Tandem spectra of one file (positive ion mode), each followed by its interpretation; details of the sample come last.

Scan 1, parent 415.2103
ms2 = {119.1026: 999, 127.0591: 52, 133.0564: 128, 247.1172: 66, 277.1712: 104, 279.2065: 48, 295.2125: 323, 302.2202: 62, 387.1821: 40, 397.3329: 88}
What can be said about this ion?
Tentative composition C22H32NaO6+. This scan alone may not settle the call. Much of the strong signal is not assigned to this ion. Eluted at 11.4 min.

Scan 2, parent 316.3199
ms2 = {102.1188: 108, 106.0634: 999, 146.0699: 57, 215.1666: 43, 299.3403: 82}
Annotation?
Tentative composition C19H42NO2+. This scan alone may not settle the call. Much of the strong signal is not assigned to this ion. Eluted at 11.4 min.

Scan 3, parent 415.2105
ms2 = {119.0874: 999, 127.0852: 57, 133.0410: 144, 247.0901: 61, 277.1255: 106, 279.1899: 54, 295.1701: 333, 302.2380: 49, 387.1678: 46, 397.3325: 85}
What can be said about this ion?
Tentative composition C24H31O6+. This scan alone may not settle the call. Much of the strong signal is not assigned to this ion. Eluted at 11.4 min.

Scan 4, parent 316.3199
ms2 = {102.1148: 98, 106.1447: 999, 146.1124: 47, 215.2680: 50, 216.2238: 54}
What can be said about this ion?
Tentative composition C19H42NO2+. This scan alone may not settle the call. Much of the strong signal is not assigned to this ion. Eluted at 11.4 min.

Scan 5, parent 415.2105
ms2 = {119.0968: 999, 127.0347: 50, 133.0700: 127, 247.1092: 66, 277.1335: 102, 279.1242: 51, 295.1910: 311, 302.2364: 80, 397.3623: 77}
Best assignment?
Tentative composition C24H31O6+. This scan alone may not settle the call. Much of the strong signal is not assigned to this ion. Eluted at 11.4 min.

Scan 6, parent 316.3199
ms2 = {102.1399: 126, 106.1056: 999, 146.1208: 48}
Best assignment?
Tentative composition C19H42NO2+. This scan alone may not settle the call. Much of the strong signal is not assigned to this ion. Eluted at 11.4 min.

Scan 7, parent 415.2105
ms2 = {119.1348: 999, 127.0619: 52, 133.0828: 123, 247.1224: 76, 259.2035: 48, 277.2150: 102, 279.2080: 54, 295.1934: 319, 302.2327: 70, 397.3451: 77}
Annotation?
Tentative composition C22H32NaO6+. This scan alone may not settle the call. Much of the strong signal is not assigned to this ion. Eluted at 11.4 min.

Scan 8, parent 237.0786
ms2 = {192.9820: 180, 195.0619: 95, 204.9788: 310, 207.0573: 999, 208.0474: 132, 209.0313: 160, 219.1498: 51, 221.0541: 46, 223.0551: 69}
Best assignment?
Likely siloxane background ion. This scan alone may not settle the call. Confidence 0.93. Eluted at 11.4 min.

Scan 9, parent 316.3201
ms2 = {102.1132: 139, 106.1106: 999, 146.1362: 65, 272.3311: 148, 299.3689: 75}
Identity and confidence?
Tentative composition C19H42NO2+. This scan alone may not settle the call. Much of the strong signal is not assigned to this ion. Eluted at 11.4 min.

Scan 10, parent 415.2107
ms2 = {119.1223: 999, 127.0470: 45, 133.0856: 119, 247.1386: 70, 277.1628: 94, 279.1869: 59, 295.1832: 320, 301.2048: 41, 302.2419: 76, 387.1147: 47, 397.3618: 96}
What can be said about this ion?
Tentative composition C22H32NaO6+. This scan alone may not settle the call. Much of the strong signal is not assigned to this ion. Eluted at 11.4 min.

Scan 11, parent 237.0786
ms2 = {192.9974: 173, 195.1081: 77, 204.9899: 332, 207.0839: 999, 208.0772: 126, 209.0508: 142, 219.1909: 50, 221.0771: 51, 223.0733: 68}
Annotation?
Likely siloxane background ion. This scan alone may not settle the call. Confidence 0.93. Eluted at 11.4 min.

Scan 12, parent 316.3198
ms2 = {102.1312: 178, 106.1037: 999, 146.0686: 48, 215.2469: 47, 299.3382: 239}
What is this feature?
Tentative composition C19H42NO2+. This scan alone may not settle the call. Much of the strong signal is not assigned to this ion. Eluted at 11.4 min.

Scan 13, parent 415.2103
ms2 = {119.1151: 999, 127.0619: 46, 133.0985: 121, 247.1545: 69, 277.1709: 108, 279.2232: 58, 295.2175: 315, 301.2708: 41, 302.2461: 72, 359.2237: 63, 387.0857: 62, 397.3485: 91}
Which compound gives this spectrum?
Tentative composition C22H32NaO6+. This scan alone may not settle the call. Much of the strong signal is not assigned to this ion. Eluted at 11.4 min.

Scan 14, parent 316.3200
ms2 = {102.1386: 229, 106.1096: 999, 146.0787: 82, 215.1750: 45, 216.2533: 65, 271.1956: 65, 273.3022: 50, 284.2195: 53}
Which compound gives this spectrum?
Tentative composition C19H42NO2+. This scan alone may not settle the call. Much of the strong signal is not assigned to this ion. Eluted at 11.5 min.

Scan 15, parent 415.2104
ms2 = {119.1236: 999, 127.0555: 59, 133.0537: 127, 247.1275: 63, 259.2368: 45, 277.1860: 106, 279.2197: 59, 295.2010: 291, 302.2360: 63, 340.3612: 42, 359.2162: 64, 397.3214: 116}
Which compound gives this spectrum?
Tentative composition C24H31O6+. This scan alone may not settle the call. Much of the strong signal is not assigned to this ion. Eluted at 11.5 min.

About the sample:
Organism: Homo sapiens
Instrument: LTQ Orbitrap Velos (Thermo Scientific)
Material: maternal plasma
Data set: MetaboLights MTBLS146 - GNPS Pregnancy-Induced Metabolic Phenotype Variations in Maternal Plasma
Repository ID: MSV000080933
